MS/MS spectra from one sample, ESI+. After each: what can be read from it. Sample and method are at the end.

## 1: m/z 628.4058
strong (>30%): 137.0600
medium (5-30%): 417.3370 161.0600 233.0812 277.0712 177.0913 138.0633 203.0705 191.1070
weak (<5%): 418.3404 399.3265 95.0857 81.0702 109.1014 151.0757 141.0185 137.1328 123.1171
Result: Best ion formula, uncertain: C33H58NO10+. tR 292 s.
Peaks: 137.0600 C8H9O2+; 161.0600 C10H9O2+; 177.0913 C11H13O2+; 191.1070 C12H15O2+; 203.0705 C12H11O3+; 233.0812 C13H13O4+; 277.0712 C14H13O6+; 399.3265 C27H43O2+; 417.3370 C27H45O3+

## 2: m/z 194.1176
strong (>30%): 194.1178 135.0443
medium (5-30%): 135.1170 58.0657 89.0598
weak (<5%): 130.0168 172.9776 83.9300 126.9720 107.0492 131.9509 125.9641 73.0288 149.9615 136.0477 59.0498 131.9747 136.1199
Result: Best ion formula, uncertain: C11H16NO2+. tR 294 s.
Candidates, with the chance of each: (3-carboxyphenyl)methyl-trimethylazanium, C[N+](C)(C)Cc1cccc(C(=O)O)c1 as [M]+ (0.30); (4-carboxyphenyl)methyl-trimethylazanium, C[N+](C)(C)Cc1ccc(C(=O)O)cc1 as [M]+ (0.17); 1,3-Benzodioxolylbutanamine, CCC(N)Cc1ccc2c(c1)OCO2 as [M+H]+ (0.07); other (0.46)
Peaks: 58.0657 C3H8N+ loss of C8H8O2; 59.0498 C3H7O+ loss of C8H9NO; 73.0288 C3H5O2+ loss of C8H11N; 107.0492 C7H7O+ loss of C4H9NO; 135.0443 C8H7O2+ loss of C3H9N; 135.1170 C10H15+ loss of CHNO2; 194.1178 C11H16NO2+ (precursor)

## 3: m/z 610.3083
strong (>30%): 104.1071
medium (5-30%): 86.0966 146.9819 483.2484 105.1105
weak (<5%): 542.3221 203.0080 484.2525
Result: Low-mass fragments fit 104.1071 C5H14NO+, 86.0966 C5H12N+. tR 295 s.

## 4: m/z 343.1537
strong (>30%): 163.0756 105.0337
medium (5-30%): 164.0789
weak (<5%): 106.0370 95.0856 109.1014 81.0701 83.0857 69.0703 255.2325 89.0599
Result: [M+H]+ of C20H22O5; best candidate, uncertain: Di(propylene glycol) dibenzoate, CC(COCC(C)OC(=O)c1ccccc1)OC(=O)c1ccccc1. Likely class: Benzene and substituted derivatives. tR 296 s.
Candidates for C20H22O5 [M+H]+, with the chance of each: Di(propylene glycol) dibenzoate, CC(COCC(C)OC(=O)c1ccccc1)OC(=O)c1ccccc1 (0.60); 2-(2-benzoyloxypropoxy)propyl benzoate, CC(COC(=O)c1ccccc1)OCC(C)OC(=O)c1ccccc1 (0.11); 3-(3-benzoyloxypropoxy)propyl benzoate, O=C(OCCCOCCCOC(=O)c1ccccc1)c1ccccc1 (0.10); 2-(1-benzoyloxypropan-2-yloxy)propyl benzoate, CC(COC(=O)c1ccccc1)OC(C)COC(=O)c1ccccc1 (0.09); other (0.10)
Peaks: 105.0337 C7H5O+; 163.0756 C10H11O2+ loss of C10H12O3

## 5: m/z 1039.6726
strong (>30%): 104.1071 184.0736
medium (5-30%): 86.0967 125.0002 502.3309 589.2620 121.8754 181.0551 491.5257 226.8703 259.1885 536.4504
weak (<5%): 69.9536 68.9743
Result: Best ion formula, uncertain: C52H101N2O14P2+. tR 296 s.
Peaks: 86.0967 C5H12N+; 104.1071 C5H14NO+; 125.0002 C2H6O4P+; 184.0736 C5H15NO4P+

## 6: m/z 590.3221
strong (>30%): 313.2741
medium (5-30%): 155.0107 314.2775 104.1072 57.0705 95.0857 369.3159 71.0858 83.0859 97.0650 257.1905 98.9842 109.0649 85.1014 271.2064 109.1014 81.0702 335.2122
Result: Tentatively the lipid LPC 22:6 (C30H50NO7P, [M+Na]+). This scan alone may not settle the call. tR 298 s.
Peaks: 57.0705 C4H9+; 71.0858 C5H11+; 81.0702 C6H9+; 83.0859 C6H11+; 85.1014 C6H13+; 95.0857 C7H11+; 97.0650 C6H9O+; 104.1072 C5H14NO+; 109.0649 C7H9O+; 109.1014 C8H13+; 257.1905 C18H25O+; 271.2064 C19H27O+; 313.2741 C19H37O3+; 369.3159 C26H41O+

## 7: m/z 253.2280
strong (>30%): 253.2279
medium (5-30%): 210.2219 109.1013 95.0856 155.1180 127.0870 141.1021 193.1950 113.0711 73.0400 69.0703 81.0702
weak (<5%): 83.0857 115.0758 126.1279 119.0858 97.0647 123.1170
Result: Best ion formula, uncertain: C15H29N2O+. tR 298 s.
Peaks: 69.0703 C5H9+ loss of C10H20N2O; 73.0400 C2H5N2O+ loss of C13H24; 81.0702 C6H9+ loss of C9H20N2O; 83.0857 C6H11+ loss of C9H18N2O; 95.0856 C7H11+ loss of C8H18N2O; 97.0647 C6H9O+ loss of C9H20N2; 109.1013 C8H13+ loss of C7H16N2O; 113.0711 C5H9N2O+ loss of C10H20; 119.0858 C9H11+ loss of C6H18N2O; 123.1170 C9H15+ loss of C6H14N2O; 126.1279 C8H16N+ loss of C7H13NO; 127.0870 C6H11N2O+ loss of C9H18; 141.1021 C7H13N2O+ loss of C8H16; 155.1180 C8H15N2O+ loss of C7H14; 193.1950 C14H25+ loss of CH4N2O; 210.2219 C14H28N+ loss of HNCO; 253.2279 C15H29N2O+ (precursor)

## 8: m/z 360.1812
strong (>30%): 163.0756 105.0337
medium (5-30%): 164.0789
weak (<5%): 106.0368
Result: [M+NH4]+ of C20H22O5; best candidate, uncertain: Di(propylene glycol) dibenzoate, CC(COCC(C)OC(=O)c1ccccc1)OC(=O)c1ccccc1. Likely class: Benzene and substituted derivatives. tR 299 s.
Candidates for C20H22O5 [M+NH4]+, with the chance of each: Di(propylene glycol) dibenzoate, CC(COCC(C)OC(=O)c1ccccc1)OC(=O)c1ccccc1 (0.63); 2-(2-benzoyloxypropoxy)propyl benzoate, CC(COC(=O)c1ccccc1)OCC(C)OC(=O)c1ccccc1 (0.14); 2-(1-benzoyloxypropan-2-yloxy)propyl benzoate, CC(COC(=O)c1ccccc1)OC(C)COC(=O)c1ccccc1 (0.06); 3-(3-benzoyloxypropoxy)propyl benzoate, O=C(OCCCOCCCOC(=O)c1ccccc1)c1ccccc1 (0.04); other (0.13)
Peaks: 105.0337 C7H5O+; 163.0756 C10H11O2+ loss of C10H15NO3

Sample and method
Organism: Mus musculus
Instrument: Q Exactive
Study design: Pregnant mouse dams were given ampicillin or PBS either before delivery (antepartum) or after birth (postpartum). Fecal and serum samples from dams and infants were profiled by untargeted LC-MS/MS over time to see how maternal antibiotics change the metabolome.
Preparation in this study: Feces extracted with cold 50% methanol (10 uL per mg), bead homogenized. UHPLC Kinetex C18, water/acetonitrile with 0.1% formic acid, 10 min gradient, Q Exactive, positive ESI, DDA.
Method: C18 positive mode DDA Q Exactive
Material: feces
Study: Maternal Infant Mouse Antibiotics
Keywords: antibiotics, milk
